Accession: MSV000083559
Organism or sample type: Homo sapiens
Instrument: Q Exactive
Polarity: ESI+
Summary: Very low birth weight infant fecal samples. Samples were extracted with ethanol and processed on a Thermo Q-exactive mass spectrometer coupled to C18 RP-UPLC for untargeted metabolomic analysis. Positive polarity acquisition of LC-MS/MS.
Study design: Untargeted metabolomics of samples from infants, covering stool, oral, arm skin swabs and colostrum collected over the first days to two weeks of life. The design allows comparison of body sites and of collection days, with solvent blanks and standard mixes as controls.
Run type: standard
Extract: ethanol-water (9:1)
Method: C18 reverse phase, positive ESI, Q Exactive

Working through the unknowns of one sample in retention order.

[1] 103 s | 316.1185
105.0336 207 C7H5O+
149.0599 999 C9H9O2+ (loss of C8H9NO3)
150.0632 144
212.1071 33
240.1019 431 C15H14NO2+ (loss of C2H4O3)
241.1059 79
272.1278 290 C16H18NO3+ (loss of CO2)
273.1310 63
316.1178 76 precursor
ID: Likely formula C17H17NO5 ([M+H]+, ion C17H18NO5+). Estimated probability 0.89.

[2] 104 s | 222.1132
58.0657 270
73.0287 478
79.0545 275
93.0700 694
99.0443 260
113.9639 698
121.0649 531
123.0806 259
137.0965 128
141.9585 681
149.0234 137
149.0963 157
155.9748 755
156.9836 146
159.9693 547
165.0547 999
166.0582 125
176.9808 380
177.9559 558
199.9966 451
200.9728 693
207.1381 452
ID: Best ion formula, uncertain: C12H16NO3+. This scan alone may not settle the call. Some main peaks are unassigned, so the spectrum may be mixed.

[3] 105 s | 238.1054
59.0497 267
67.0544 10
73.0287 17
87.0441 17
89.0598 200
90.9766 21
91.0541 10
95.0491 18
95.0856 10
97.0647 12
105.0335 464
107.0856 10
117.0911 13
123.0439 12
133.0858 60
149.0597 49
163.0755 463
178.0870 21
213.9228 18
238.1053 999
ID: Small ions: 89.0598 C4H9O2+, 59.0497 C3H7O+.

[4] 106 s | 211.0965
80.9480 21
84.9598 20
88.9527 25
95.0491 29
97.9912 20
99.0441 23
105.0336 540 C7H5O+ (loss of C4H10O3)
106.0369 51
149.0599 999 C9H9O2+ (loss of C2H6O2)
150.0635 126
152.0705 98
168.0767 68
211.0949 22 precursor
ID: [M+H]+ of C11H14O4; a weak lead is 2-(2-Hydroxyethoxy)ethyl benzoate, O=C(OCCOCCO)c1ccccc1 or something close to it. Likely class: Benzene and substituted derivatives. Estimated probability 0.52.
Possible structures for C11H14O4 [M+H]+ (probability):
- 2-(2-Hydroxyethoxy)ethyl benzoate, O=C(OCCOCCO)c1ccccc1 0.44
- not listed 0.56

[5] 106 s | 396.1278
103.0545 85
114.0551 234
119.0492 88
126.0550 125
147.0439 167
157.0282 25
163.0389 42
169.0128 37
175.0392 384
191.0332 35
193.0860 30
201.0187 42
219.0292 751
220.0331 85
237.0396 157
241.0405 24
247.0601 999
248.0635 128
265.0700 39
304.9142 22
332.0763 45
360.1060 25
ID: Small ions: 114.0551 C5H8NO2+, 103.0545 C8H7+.

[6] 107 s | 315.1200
105.0336 177 C7H5O+
149.0599 999 C9H9O2+ (loss of C7H11NaO3)
150.0632 100
198.0910 48
240.1021 111
272.1280 136
ID: Best ion formula, uncertain: C16H20NaO5+. This ion alone may not settle the call. Estimated probability 0.74.

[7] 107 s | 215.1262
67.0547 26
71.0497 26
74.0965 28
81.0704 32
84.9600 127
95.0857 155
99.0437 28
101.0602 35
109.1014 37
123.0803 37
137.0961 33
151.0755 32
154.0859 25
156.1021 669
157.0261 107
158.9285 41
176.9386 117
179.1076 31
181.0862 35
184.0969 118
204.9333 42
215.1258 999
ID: Small ions: 109.1014 C8H13+, 95.0857 C7H11+.

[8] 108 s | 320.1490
64.0044 31
90.9036 35
162.9263 35
179.9371 40
212.1085 48 C14H14NO+ (loss of C3H8O4)
258.1497 93 C16H20NO2+ (loss of CH2O3)
274.1068 161 C15H16NO4+ (loss of C2H6O)
276.1574 47
320.1483 999 precursor
ID: Likely formula C17H21NO5 ([M+H]+, ion C17H22NO5+). This scan alone may not settle the call. Estimated probability 0.86.

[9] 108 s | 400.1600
52.0709 46
71.0859 115 C5H11+
85.1011 72 C6H13+
101.0595 64 C5H9O2+
111.0442 131 C6H7O2+
129.0549 129 C6H9O3+
166.0860 133 C9H12NO2+
167.0941 999 C9H13NO2+•
168.1003 141
181.1091 82
223.9629 67
245.8616 70
275.7950 68
280.8921 74
324.1433 134 C16H22NO6+ (loss of C2H4O3)
368.1330 146 C17H22NO8+ (loss of CH4O)
400.1606 303 precursor
ID: Best ion formula, uncertain: C18H26NO9+. Estimated probability 0.53.

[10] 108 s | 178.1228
55.9349 19
58.0656 196 C3H8N+ (loss of C8H8O)
59.0734 24
73.0288 56
88.0218 17
88.9687 14
91.0542 102 C7H7+ (loss of C4H9NO)
105.0336 86 C7H5O+ (loss of C4H11N)
118.0863 17
119.0492 416 C8H7O+ (loss of C3H9N)
120.0527 38
125.9612 13
128.9510 68
133.1013 14
135.9455 34
146.9616 45
147.0437 28
149.0236 13
153.9558 18
155.9747 22
178.1227 999 precursor
ID: Likely formula C11H16NO ([M]+, ion C11H16NO+). Estimated probability 0.84.
Possible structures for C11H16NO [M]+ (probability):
- trimethyl(phenacyl)azanium, C[N+](C)(C)CC(=O)c1ccccc1 0.53
- not listed 0.47

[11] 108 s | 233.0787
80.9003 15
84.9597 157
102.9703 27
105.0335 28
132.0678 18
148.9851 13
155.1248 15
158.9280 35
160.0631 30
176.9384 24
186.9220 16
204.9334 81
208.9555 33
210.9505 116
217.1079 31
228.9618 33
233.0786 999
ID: Composition C11H14NaO4+; not identified further. This ion alone may not settle the call.

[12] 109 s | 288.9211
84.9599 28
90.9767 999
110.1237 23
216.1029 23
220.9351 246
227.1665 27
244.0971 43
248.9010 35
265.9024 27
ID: Reads as inorganic or metal-containing ion. Estimated probability 0.80.

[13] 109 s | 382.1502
166.0860 39
178.0864 999 C10H12NO2+
181.1098 155 C10H15NO2+•
335.3736 22
338.1579 27
382.1507 97 precursor
ID: Best ion formula, uncertain: C18H24NO8+. This ion alone may not settle the call. Estimated probability 0.86.

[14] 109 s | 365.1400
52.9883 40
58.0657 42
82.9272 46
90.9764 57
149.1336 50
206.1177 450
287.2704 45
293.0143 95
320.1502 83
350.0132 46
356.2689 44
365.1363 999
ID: Small ions: 149.1336 C11H17+, 58.0657 C3H8N+.

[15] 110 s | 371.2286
73.9146 65
85.9824 60
89.0599 999 C4H9O2+ (piece *CCOCCO)
91.0574 165
103.0391 107 C4H7O3+
133.0860 452 C6H13O3+ (piece *CCOCCOCCO)
285.0090 99
329.0670 141
335.3845 73
344.1677 69
344.2144 71
ID: Likely Octaethylene glycol, OCCOCCOCCOCCOCCOCCOCCOCCO (C16H34O9, [M+H]+). This scan alone may not settle the call. Estimated probability 0.82.
Possible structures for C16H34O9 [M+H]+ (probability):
- Octaethylene glycol, OCCOCCOCCOCCOCCOCCOCCOCCO 0.82
- not listed 0.18
